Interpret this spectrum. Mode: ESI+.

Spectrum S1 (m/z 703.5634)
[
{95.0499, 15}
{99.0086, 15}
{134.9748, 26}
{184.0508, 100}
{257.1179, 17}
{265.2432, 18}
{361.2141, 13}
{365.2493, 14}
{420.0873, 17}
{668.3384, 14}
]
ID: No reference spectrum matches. No formula scored well. Small ions: 99.0086 C4H3O3+, 95.0499 C6H7O+. RT = 274 s

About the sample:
Sample origin: Homo sapiens
Acquired on: maXis
Study design: Cross-sectional and some longitudinal sputum samples from adult patients were profiled by untargeted LC-MS/MS to relate sputum metabolome to disease severity and microbiome. Samples were extracted with ethyl acetate/methanol and with ethanol.
Method: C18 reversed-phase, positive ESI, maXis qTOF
Material: mouth rinse
Title: Cross Sectional CF Sputum Samples
Tags: cystic fibrosis, sputum
Repository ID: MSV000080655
